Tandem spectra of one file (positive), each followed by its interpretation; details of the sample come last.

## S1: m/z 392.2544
69.070	66	C5H9+
70.065	146	C4H8N+
72.081	24
86.096	999	C5H12N+
116.071	26
120.081	431	C8H10N+
149.023	29
166.086	26
199.144	20
199.181	214	C11H23N2O+
227.175	127	C12H23N2O2+
233.165	182	C14H21N2O+
261.160	87	C15H21N2O2+
279.170	70	C15H23N2O3+
Tentatively Leu-Phe-Ile, CCC(C)C(NC(=O)C(Cc1ccccc1)NC(=O)C(N)CC(C)C)C(=O)O or a related isomer (C21H33N3O4, [M+H]+). Class: Polypeptides. Estimated probability 0.53. Observed at 2.5 min.
Possible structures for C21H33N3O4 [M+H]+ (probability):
- 9% Ile-Phe-Ile, CCC(C)C(N)C(=O)NC(Cc1ccccc1)C(=O)NC(C(=O)O)C(C)CC
- 7% Leu-Phe-Ile, CCC(C)C(NC(=O)C(Cc1ccccc1)NC(=O)C(N)CC(C)C)C(=O)O
- 5% Leu-Phe-Leu, CC(C)CC(N)C(=O)NC(Cc1ccccc1)C(=O)NC(CC(C)C)C(=O)O
- 3% Ile-Phe-Leu, CCC(C)C(N)C(=O)NC(Cc1ccccc1)C(=O)NC(CC(C)C)C(=O)O
- 76% not listed

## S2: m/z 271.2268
55.055	716	C4H7+
67.054	579	C5H7+
69.070	928	C5H9+
81.070	999	C6H9+
83.086	590	C6H11+
93.070	465	C7H9+
95.086	974	C7H11+
97.101	572	C7H13+
107.086	408	C8H11+
109.101	442	C8H13+
121.101	442	C9H13+
135.117	377	C10H15+
217.195	501	C16H25+ (3 H2O lost)
235.206	432	C16H27O+ (2 H2O lost)
Composition C16H31O3+; not identified further. Class: Fatty Acyls. Estimated probability 1.00. Observed at 2.7 min.

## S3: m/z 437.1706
70.065	228	C4H8N+
72.081	999	C4H10N+
84.081	127	C5H10N+
86.096	286	C5H12N+
120.081	320	C8H10N+
306.052	187	C18H10O5+•
316.061	79
318.051	138
321.076	84	C19H13O5+
349.071	218	C20H13O6+ (C4H12N2 lost)
366.097	99	C20H16NO6+ (C4H9N lost)
378.097	929	C21H16NO6+ (C3H9N lost)
420.144	759	C24H22NO6+ (NH3 lost)
437.170	920	C24H25N2O6+ (precursor)
C24H25N2O6+; most likely C24H24N2O6 as [M+H]+. No structure assigned. Estimated probability 0.85. Observed at 2.5 min.

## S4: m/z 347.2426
55.055	150	C4H7+
67.054	312	C5H7+
69.070	158	C5H9+
79.054	211	C6H7+
81.070	434	C6H9+
91.054	159	C7H7+
93.070	235	C7H9+
95.086	336	C7H11+
107.086	168	C8H11+
109.101	216	C8H13+
121.101	191	C9H13+
275.201	609	C18H27O2+ (H8O4 lost)
293.211	999	C18H29O3+ (3 H2O lost)
311.223	171	C18H31O4+ (2 H2O lost)
C18H35O6+; most likely C18H34O6 as [M+H]+. No structure assigned. Class: Fatty Acyls. Estimated probability 0.98. Observed at 2.6 min.
Possible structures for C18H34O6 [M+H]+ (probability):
- 30% Phloionic acid, O=C(O)CCCCCCCC(O)C(O)CCCCCCCC(=O)O
- 70% not listed

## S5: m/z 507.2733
60.081	253	C3H10N+
67.054	119	C5H7+
85.028	806	C4H5O2+
91.054	123	C7H7+
93.070	143	C7H9+
119.086	186	C9H11+
126.022	455	C2H8NO3S+
144.102	134	C7H14NO2+
175.148	108	C13H19+
185.133	121	C14H17+
203.143	108	C14H19O+
221.154	130	C14H21O2+
382.259	215	C21H36NO5+
507.273	999	C23H43N2O8S+ (precursor)
C23H43N2O8S+; most likely C23H42N2O8S as [M+H]+. No structure assigned. Estimated probability 0.76. Observed at 2.5 min.
Possible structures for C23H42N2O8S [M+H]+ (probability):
- 11% C[N+](C)(C)CC(CC(=O)[O-])OC(=O)CCCCCCCC=CCCCC(=O)NCCS(=O)(=O)O (in silico)
- 89% not listed

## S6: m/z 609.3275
96.081	29
120.081	58	C8H10N+
121.089	31
124.076	223	C7H10NO+
136.076	47	C8H10NO+
138.091	74	C8H12NO+
162.091	22
164.071	108	C9H10NO2+
180.102	999	C10H14NO2+
182.081	32
287.139	61	C16H19N2O3+
303.170	481	C17H23N2O3+
317.149	38
484.244	119	C26H34N3O6+
C33H45N4O7+; most likely C33H44N4O7 as [M+H]+. No structure assigned. Class: Tetrapyrroles and derivatives. Estimated probability 0.84. Observed at 2.6 min.
Possible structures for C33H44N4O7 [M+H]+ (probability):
- 30% CCC1=C(C)C(Cc2[nH]c(Cc3[nH]c(CC4NC(=O)C(C)=C4CCO)c(C)c3CCC(=O)O)c(CCC(=O)O)c2C)NC1=O
- 4% CC=C1C(=O)NC(Cc2[nH]c(Cc3[nH]c(=CC4NC(=O)C(C)C4CC)c(=CO)c3CCC(=O)O)c(CCC(=O)O)c2C)C1C
- 4% CCC1C(=O)NC(Cc2[nH]c(Cc3[nH]c(C=C4NC(=O)C(C)C4CC)c(C)c3CCC(=O)O)c(CCC(=O)O)c2C)C1=CO
- 62% not listed

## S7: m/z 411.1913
59.049	56	C3H7O+
72.081	67	C4H10N+
89.039	54	C7H5+
91.054	47	C7H7+ benzyl/tropylium
117.034	207	C8H5O+
119.049	112	C8H7O+ (*C=Cc1ccc(O)cc1)
145.028	606	C9H5O2+
147.044	556	C9H7O2+ coumaroyl acylium
149.060	76	C9H9O2+
177.055	999	C10H9O3+ feruloyl acylium
218.118	46	C13H16NO2+ (*CCCCNC(=O)C=Cc1ccc(O)cc1)
235.144	307	C13H19N2O2+ (*NCCCCNC(=O)C=Cc1ccc(O)cc1)
265.155	252	C14H21N2O3+
411.190	78	C23H27N2O5+ (precursor)
Likely COc1cc(C=CC(=O)NCCCCNC(=O)C=Cc2ccc(O)cc2)ccc1O (C23H26N2O5, [M+H]+). Class: Cinnamic acids and derivatives. Estimated probability 0.73. Observed at 2.5 min.
Possible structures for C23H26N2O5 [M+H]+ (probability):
- 73% COc1cc(C=CC(=O)NCCCCNC(=O)C=Cc2ccc(O)cc2)ccc1O
- 4% Coumaroyl feruloylputrescine, COc1cc(C=CC(=O)N(CCCCN)C(=O)C=Cc2ccc(O)cc2)ccc1O
- 23% not listed

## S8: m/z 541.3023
70.065	146	C4H8N+
86.096	177	C5H12N+
116.071	307	C5H10NO2+
120.081	347	C8H10N+
122.060	149	C7H8NO+
132.102	132	C6H14NO2+
138.091	999	C8H12NO+
140.107	247	C8H14NO+
207.149	216	C12H19N2O+
251.176	513	C14H23N2O2+
263.139	179	C14H19N2O3+
279.170	363	C15H23N2O3+
426.239	283	C24H32N3O4+
541.301	151	C29H41N4O6+ (precursor)
C29H41N4O6+; most likely C29H40N4O6 as [M+H]+. No structure assigned. Estimated probability 0.73. Observed at 2.7 min.

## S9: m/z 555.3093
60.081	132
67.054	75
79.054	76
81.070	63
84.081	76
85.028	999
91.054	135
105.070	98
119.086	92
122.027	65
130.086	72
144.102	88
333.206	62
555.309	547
Ranked ion formulas (unconfirmed): C28H47N2O7S+ (100% of fragment height). If C28H47N2O7S+: main product ions: 333.206 C20H29O4+, 144.102 C7H14NO2+, 130.086 C6H12NO2+, 122.027 C3H8NO2S+, 119.086 C9H11+, 105.070 C8H9+, 91.054 C7H7+, 85.028 C4H5O2+, 84.081 C5H10N+, 81.070 C6H9+, 79.054 C6H7+, 67.054 C5H7+, 60.081 C3H10N+. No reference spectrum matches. Observed at 2.7 min.

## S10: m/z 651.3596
86.096	683	C5H12N+
91.054	387	C7H7+
116.071	454	C5H10NO2+
120.081	614	C8H10N+
198.091	351	C13H12NO+
212.128	636	C11H18NO3+
228.102	423	C14H14NO2+
264.123	999	C14H18NO4+
311.175	753	C19H23N2O2+
341.186	655	C20H25N2O3+
359.196	575	C20H27N2O4+
369.180	405	C21H25N2O4+
452.254	390
482.265	513
Tentative composition C32H51N4O10+. Estimated probability 0.64. Observed at 2.5 min.

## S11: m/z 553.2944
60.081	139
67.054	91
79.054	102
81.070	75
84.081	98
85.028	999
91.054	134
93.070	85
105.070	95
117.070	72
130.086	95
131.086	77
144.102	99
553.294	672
Ranked ion formulas (unconfirmed): C28H45N2O7S+ (100% of fragment height). If C28H45N2O7S+: fragment formulas: 144.102 C7H14NO2+, 131.086 C10H11+, 130.086 C6H12NO2+, 117.070 C9H9+, 105.070 C8H9+, 93.070 C7H9+, 91.054 C7H7+, 85.028 C4H5O2+, 84.081 C5H10N+, 81.070 C6H9+, 79.054 C6H7+, 67.054 C5H7+, 60.081 C3H10N+. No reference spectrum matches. Observed at 2.7 min.

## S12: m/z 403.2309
176.107	22
180.102	39
192.102	19
200.107	21
218.117	34
228.048	89
236.128	57
278.139	137
331.209	800	C15H32NaO6+ (C3H4O2 lost)
403.230	999	C18H36NaO8+ (precursor)
Tentative composition C18H36NaO8+. Estimated probability 0.66. Observed at 2.6 min.
Possible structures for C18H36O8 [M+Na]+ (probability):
- 18% CC(O)COC(C)COC(C)COC(C)COC(C)COCCC(=O)O
- 11% CCC(C)COCCOCCOCCOCCOCCOCCC(=O)O
- 3% CC(O)COC(C)COC(C)COC(C)COC(C)COC(C)C(=O)O (in silico)
- 68% not listed

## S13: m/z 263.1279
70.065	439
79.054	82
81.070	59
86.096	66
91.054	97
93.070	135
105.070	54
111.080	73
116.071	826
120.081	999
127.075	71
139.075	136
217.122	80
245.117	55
By mass alone: 139.075 C8H11O2+, 127.075 C7H11O2+, 120.081 C8H10N+, 116.071 C5H10NO2+, 111.080 C7H11O+, 105.070 C8H9+, 93.070 C7H9+, 91.054 C7H7+, 86.096 C5H12N+, 81.070 C6H9+, 79.054 C6H7+, 70.065 C4H8N+. Formula: undetermined. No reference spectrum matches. Observed at 2.5 min.

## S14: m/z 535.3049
60.081	272	C3H10N+
67.054	137	C5H7+
79.054	126	C6H7+
81.070	141	C6H9+
85.028	896	C4H5O2+
91.054	115	C7H7+
93.070	171	C7H9+
95.086	107	C7H11+
121.101	171	C9H13+
126.022	468	C2H8NO3S+
144.102	128	C7H14NO2+
249.185	100	C16H25O2+
410.290	206	C23H40NO5+
535.305	999	C25H47N2O8S+ (precursor)
C25H47N2O8S+; most likely C25H46N2O8S as [M+H]+. No structure assigned. This scan alone may not settle the call. Estimated probability 0.77. Observed at 2.6 min.
Possible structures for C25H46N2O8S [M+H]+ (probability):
- 13% C[N+](C)(C)CC(CC(=O)[O-])OC(=O)CCCCCCCC=CCCCCCC(=O)NCCS(=O)(=O)O (in silico)
- 87% not listed

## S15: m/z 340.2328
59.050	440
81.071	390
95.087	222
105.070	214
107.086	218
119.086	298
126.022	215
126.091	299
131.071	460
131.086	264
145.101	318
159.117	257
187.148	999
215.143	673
Composition C15H34NO7+; not identified further. This scan alone may not settle the call. Observed at 2.6 min.

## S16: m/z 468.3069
55.055	26
67.054	27
70.065	56	C4H8N+
83.060	68	C4H7N2+
86.096	37
93.045	41	C5H5N2+
95.060	70	C5H7N2+
110.071	999	C5H8N3+
156.077	635	C6H10N3O2+
211.123	36
285.160	87
343.165	31
344.173	162
468.306	412	C24H42N3O6+ (precursor)
Tentative composition C24H42N3O6+. This scan alone may not settle the call. Estimated probability 0.75. Observed at 2.5 min.

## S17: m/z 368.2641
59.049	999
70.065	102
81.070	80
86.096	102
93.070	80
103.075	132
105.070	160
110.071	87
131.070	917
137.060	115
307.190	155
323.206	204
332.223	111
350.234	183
Precursor loses C2H7N to 323.206. By mass alone: 131.070 C6H11O3+, 110.071 C5H8N3+, 105.070 C8H9+, 103.075 C5H11O2+, 93.070 C7H9+, 86.096 C5H12N+, 81.070 C6H9+, 70.065 C4H8N+, 59.049 C3H7O+. Ranked ion formulas (unconfirmed): C17H38NO7+ (78% of fragment height). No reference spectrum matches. Observed at 2.6 min.

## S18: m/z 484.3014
67.054	65	C5H7+
70.065	71	C4H8N+
71.086	36
83.060	158	C4H7N2+
86.096	48	C5H12N+
93.045	78	C5H5N2+
95.060	147	C5H7N2+
110.071	999	C5H8N3+
112.087	49	C5H10N3+
156.077	203	C6H10N3O2+
420.285	66	C23H38N3O4+ (CH2O2 + H2O lost)
438.296	143	C23H40N3O5+ (CH2O2 lost)
466.291	53	C24H40N3O6+ (H2O lost)
484.302	944	C24H42N3O7+ (precursor)
C24H42N3O7+; most likely C24H41N3O7 as [M+H]+. No structure assigned. Class: Carboxylic acids and derivatives. This scan alone may not settle the call. Estimated probability 0.77. Observed at 2.5 min.

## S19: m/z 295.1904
55.055	273	C4H7+
67.054	473	C5H7+
69.070	270	C5H9+
79.054	274	C6H7+
81.070	434	C6H9+
91.054	185	C7H7+
93.070	347	C7H9+
95.086	343	C7H11+
107.085	207	C8H11+
109.101	195	C8H13+
121.101	220	C9H13+
123.044	999	C7H7O2+
277.180	579	C17H25O3+ (H2O lost)
277.216	650
C17H27O4+; most likely C17H26O4 as [M+H]+. No structure assigned. Estimated probability 0.87. Observed at 2.8 min.
Possible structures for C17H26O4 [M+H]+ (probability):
- 17% O=C(O)CCCCCCCCCCc1cc(O)cc(O)c1 (in silico)
- 8% 11-(3,4-dihydroxyphenyl)undecanoic acid, O=C(O)CCCCCCCCCCc1ccc(O)c(O)c1
- 75% not listed

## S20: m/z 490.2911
69.070	93	C5H9+
70.065	131	C4H8N+
85.028	90	C4H5O2+
86.096	999	C5H12N+
116.071	249	C5H10NO2+
120.081	26
121.065	21
229.155	65	C11H21N2O3+
234.149	224	C14H20NO2+
262.143	156	C15H20NO3+
375.227	38
C26H40N3O6+; most likely C26H39N3O6 as [M+H]+. No structure assigned. Class: Carboxylic acids and derivatives. Estimated probability 0.86. Observed at 2.7 min.

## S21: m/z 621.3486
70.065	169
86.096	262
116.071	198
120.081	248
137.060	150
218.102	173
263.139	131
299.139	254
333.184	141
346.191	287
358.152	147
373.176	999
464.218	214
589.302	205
By mass alone: 137.060 C8H9O2+, 120.081 C8H10N+, 116.071 C5H10NO2+, 86.096 C5H12N+, 70.065 C4H8N+. Formula: undetermined. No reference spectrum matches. Observed at 2.5 min.

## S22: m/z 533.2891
60.081	205	C3H10N+
67.054	131	C5H7+
70.065	258	C4H8N+
79.054	125	C6H7+
81.070	164	C6H9+
85.028	734	C4H5O2+
86.096	224	C5H12N+
91.054	151	C7H7+
93.070	131	C7H9+
95.086	122	C7H11+
120.081	154	C8H10N+
126.022	415	C2H8NO3S+
408.274	163	C23H38NO5+
533.289	999	C25H45N2O8S+ (precursor)
Tentative composition C25H45N2O8S+. Estimated probability 0.68. Observed at 2.6 min.
Possible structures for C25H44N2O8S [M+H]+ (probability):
- 15% C[N+](C)(C)CC(CC(=O)[O-])OC(=O)CCCCC=CCC=CCCCCCC(=O)NCCS(=O)(=O)O (in silico)
- 85% not listed

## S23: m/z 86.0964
53.003	42
53.998	9
56.050	21	C3H6N+ (C2H6 lost)
57.058	56
58.065	87	C3H8N+ (C2H4 lost)
68.050	28
69.034	147
69.070	272	C5H9+ (NH3 lost)
86.096	999	C5H12N+ (precursor)
C5H12N+; most likely C5H11N as [M+H]+. No structure assigned. Estimated probability 0.80. Observed at 2.6 min.
Possible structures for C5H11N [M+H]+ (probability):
- 6% pentan-2-imine, CCCC(C)=N
- 6% Piperidine, C1CCNCC1
- 88% not listed

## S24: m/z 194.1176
79.054	20
92.049	122	C6H6N+
117.070	24
152.107	999	C9H14NO+ (C2H2O lost)
180.102	458	C10H14NO2+ (CH2 lost)
194.118	326	C11H16NO2+ (precursor)
Tentatively fusaric acid methyl ester, CCCCc1ccc(C(=O)OC)nc1 (C11H15NO2, [M+H]+). Class: Pyridines and derivatives. Estimated probability 0.55. Observed at 2.7 min.
Possible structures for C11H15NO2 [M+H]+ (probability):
- 55% fusaric acid methyl ester, CCCCc1ccc(C(=O)OC)nc1
- 45% not listed

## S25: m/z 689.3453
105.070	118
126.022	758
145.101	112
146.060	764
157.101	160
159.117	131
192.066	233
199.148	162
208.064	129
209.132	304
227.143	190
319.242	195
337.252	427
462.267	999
By mass alone: 159.117 C12H15+, 157.101 C12H13+, 145.101 C11H13+, 105.070 C8H9+. Formula: undetermined. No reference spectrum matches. Observed at 2.7 min.

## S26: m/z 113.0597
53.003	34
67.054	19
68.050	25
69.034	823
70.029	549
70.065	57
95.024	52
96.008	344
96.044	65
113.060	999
Composition C6H9O2+; not identified further. Observed at 2.8 min.

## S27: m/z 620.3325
72.081	133	C4H10N+
84.081	77	C5H10N+
100.076	66	C5H10NO+
107.049	803	C7H7O+
112.112	64	C7H14N+
137.060	246	C8H9O2+
149.060	78	C9H9O2+
205.134	76	C12H17N2O+
206.118	999	C12H16NO2+
250.144	73	C14H20NO3+
277.191	382	C16H25N2O2+
454.270	394	C26H36N3O4+
472.280	119	C26H38N3O5+
620.332	101	C35H46N3O7+ (precursor)
C35H46N3O7+; most likely C35H45N3O7 as [M+H]+. No structure assigned. Estimated probability 0.72. Observed at 2.6 min.
Possible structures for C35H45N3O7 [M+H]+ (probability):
- 11% COc1cc(CCC(=O)NCCCCN(CCCNC(=O)CCc2ccc(O)cc2)C(=O)CCc2ccc(O)cc2)ccc1O (in silico)
- 3% COc1cc(CCC(=O)N(CCCCNC(=O)CCc2ccc(O)cc2)CCCNC(=O)CCc2ccc(O)cc2)ccc1O (in silico)
- 86% not listed

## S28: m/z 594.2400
126.022	973	C2H8NO3S+
157.101	166	C12H13+
208.064	237	C7H14NO4S+
209.132	158	C16H17+
227.143	150	C16H19O+
285.160	151
286.163	143	C18H24NS+
317.226	166	C24H29+
335.237	588	C24H31O+
343.165	172
344.171	557
345.176	470	C13H29O10+
460.252	530
478.262	999
C26H44NO10S2+; most likely C26H43NO10S2 as [M+H]+. No structure assigned. Class: Steroids and steroid derivatives. Estimated probability 0.78. Observed at 2.6 min.
Possible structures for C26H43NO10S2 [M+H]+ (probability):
- 14% CC(CCC(=O)NCCS(=O)(=O)O)C1CCC2C3C(=O)CC4CC(OS(=O)(=O)O)CCC4(C)C3CC(O)C12C (in silico)
- 86% not listed

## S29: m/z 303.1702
81.070	57	C6H9+
95.085	47	C7H11+
96.081	50	C6H10N+
120.081	100	C8H10N+
121.089	66
124.076	349	C7H10NO+
138.091	102	C8H12NO+
166.086	53	C9H12NO2+
180.102	999	C10H14NO2+
215.119	49	C13H15N2O+ (C4H8O2 lost)
229.134	49	C14H17N2O+ (C3H6O2 lost)
243.149	376	C15H19N2O+ (C2H4O2 lost)
257.129	92	C15H17N2O2+ (C2H6O lost)
303.169	591	C17H23N2O3+ (precursor)
Tentatively CCC1=C(C)C(=O)NC1=Cc1[nH]c(C)c(CCC(=O)O)c1C or a related isomer (C17H22N2O3, [M+H]+). Estimated probability 0.51. Observed at 2.7 min.
Possible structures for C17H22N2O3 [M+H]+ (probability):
- 36% CCC1=C(C)C(=O)NC1=Cc1[nH]c(C)c(CCC(=O)O)c1C
- 3% CCC1=C(CC)C(=Cc2[nH]cc(CCC(=O)O)c2C)NC1=O
- 61% not listed

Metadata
Source: Mus musculus
Mass spectrometer: Q Exactive
Preparation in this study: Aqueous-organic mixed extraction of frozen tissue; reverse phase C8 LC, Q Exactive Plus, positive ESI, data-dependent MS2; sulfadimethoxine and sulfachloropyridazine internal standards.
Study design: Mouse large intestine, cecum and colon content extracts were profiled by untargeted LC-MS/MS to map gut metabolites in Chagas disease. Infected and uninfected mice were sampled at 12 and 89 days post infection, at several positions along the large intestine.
Material: colon contents
Treatment: Trypanosoma cruzi infection
Time: 89 days post infection
Method: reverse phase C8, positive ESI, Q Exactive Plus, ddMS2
Study: Mice GIMap Large-Intestine Positive
